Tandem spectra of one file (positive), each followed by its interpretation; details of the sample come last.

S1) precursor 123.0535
above 20% of base peak at m/z 123.0542 [C6H7N2O+ precursor] / 96.0426 [C5H6NO+ loss of HCN] / 80.0492 [C5H6N+ loss of HNCO] / 78.0335 [C5H4N+ loss of CH3NO].
5-20% at m/z 111.0297 / 81.0521.
below 5% at m/z 105.0419 [C6H5N2+ loss of H2O] / 97.0447 / 95.0588 / 79.0387.
-> Best ion formula, uncertain: C6H7N2O+. This scan alone may not settle the call. It comes off at 0.3 min.
Chance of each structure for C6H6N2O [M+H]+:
Nicotinamide, NC(=O)c1cccnc1, p=0.48
something else, p=0.52

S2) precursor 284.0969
above 20% of base peak at m/z 152.0548 [C5H6N5O+ loss of C5H8O4].
5-20% at m/z 153.0403 [C5H5N4O2+ loss of C5H9NO3] / 135.0265 [C4H7O5+ loss of C6H7N5].
below 5% at m/z 136.0601 / 132.1053 / 110.0371 / 86.0957.
-> [M+H]+ of C10H13N5O5; a weak lead is Guanosine, Nc1nc2c(ncn2C2OC(CO)C(O)C2O)c(=O)[nH]1 or something close to it. Class: Purine nucleosides. It comes off at 0.4 min.
Chance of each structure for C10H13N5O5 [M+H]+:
Guanosine, Nc1nc2c(ncn2C2OC(CO)C(O)C2O)c(=O)[nH]1, p=0.18
something else, p=0.82

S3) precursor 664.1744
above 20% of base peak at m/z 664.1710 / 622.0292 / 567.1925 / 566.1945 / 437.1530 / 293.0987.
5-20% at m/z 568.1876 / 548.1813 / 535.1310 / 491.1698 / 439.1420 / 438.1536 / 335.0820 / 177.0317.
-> Precursor loses H3PO4 to 566.1945, C5H7NO3 to 535.1310. No confident formula. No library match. It comes off at 0.8 min.

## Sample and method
Organism or sample type: Mus musculus
Acquired on: impact
Method: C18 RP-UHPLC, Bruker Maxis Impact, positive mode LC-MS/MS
Keywords: GNPS, Metabolomics, mus musculus
MassIVE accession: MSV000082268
